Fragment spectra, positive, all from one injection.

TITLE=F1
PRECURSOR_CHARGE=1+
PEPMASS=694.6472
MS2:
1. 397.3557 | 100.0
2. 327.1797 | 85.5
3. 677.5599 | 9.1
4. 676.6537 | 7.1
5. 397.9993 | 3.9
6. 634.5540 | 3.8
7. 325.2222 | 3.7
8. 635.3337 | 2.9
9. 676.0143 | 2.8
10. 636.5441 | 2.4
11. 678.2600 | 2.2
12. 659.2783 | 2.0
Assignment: Ion formula probably C47H84NO2+. This scan alone may not settle the call. Some main peaks are unassigned, so the spectrum may be mixed. Eluted at 1732 s.

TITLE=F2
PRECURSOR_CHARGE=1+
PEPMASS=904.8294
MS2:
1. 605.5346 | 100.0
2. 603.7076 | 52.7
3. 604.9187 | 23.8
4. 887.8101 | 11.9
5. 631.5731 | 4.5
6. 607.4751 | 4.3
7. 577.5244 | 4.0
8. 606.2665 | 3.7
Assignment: Composition C57H110NO6+; not identified further. This scan alone may not settle the call. Estimated probability 0.95. Eluted at 1734 s.
Assigned peaks: 605.5346: C38H71NO4+•

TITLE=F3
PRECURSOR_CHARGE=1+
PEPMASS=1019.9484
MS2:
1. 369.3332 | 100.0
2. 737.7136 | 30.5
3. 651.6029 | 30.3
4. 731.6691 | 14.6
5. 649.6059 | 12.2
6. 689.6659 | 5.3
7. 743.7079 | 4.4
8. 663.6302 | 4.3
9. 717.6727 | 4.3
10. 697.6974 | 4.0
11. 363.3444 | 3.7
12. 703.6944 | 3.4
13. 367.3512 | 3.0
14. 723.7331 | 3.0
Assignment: Ion formula probably C72H123O2+. This scan alone may not settle the call. Some main peaks are unassigned, so the spectrum may be mixed. Eluted at 1741 s.

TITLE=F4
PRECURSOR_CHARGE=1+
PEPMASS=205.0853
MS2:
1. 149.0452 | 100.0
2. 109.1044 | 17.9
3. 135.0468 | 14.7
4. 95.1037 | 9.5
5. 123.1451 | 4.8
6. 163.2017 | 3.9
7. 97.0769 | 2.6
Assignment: Likely siloxane background ion. Estimated probability 0.95. Eluted at 1742 s.

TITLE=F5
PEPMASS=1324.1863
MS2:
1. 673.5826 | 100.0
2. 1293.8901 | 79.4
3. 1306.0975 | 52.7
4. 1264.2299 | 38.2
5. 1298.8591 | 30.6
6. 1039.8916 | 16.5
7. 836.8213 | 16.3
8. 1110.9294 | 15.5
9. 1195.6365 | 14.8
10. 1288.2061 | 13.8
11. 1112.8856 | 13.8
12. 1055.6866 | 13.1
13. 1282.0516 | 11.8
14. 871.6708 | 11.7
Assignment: Composition C90H156NaO4+; not identified further. Another ion of the same compound would help confirm this. Eluted at 1743 s.

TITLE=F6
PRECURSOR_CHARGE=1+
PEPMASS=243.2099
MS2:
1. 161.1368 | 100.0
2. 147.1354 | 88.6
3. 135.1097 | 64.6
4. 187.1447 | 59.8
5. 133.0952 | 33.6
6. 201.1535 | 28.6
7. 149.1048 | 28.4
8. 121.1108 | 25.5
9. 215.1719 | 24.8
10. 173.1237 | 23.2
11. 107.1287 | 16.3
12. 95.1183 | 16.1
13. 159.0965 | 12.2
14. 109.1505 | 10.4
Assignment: Composition C18H27+; not identified further. This scan alone may not settle the call. Some main peaks are unassigned, so the spectrum may be mixed. Eluted at 1744 s.

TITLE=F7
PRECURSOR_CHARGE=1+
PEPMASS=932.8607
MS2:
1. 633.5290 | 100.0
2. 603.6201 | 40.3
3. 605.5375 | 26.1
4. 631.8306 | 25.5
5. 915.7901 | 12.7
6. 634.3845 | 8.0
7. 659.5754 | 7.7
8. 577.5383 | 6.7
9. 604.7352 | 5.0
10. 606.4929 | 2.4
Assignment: Ion formula probably C59H114NO6+. Eluted at 1748 s.

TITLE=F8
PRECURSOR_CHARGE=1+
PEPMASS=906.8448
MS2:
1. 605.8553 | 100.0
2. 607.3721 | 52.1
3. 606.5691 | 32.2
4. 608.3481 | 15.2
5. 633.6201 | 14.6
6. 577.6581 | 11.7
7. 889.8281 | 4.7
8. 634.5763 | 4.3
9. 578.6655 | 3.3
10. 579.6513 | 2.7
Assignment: Ion formula probably C57H112NO6+. Some main peaks are unassigned, so the spectrum may be mixed. Eluted at 1748 s.

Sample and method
Species: Homo sapiens
Preparation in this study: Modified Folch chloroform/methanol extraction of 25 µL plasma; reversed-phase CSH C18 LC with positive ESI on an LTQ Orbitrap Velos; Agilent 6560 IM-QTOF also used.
Extract: modified Folch chloroform/methanol
Method: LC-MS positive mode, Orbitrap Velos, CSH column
Material: plasma
Dataset: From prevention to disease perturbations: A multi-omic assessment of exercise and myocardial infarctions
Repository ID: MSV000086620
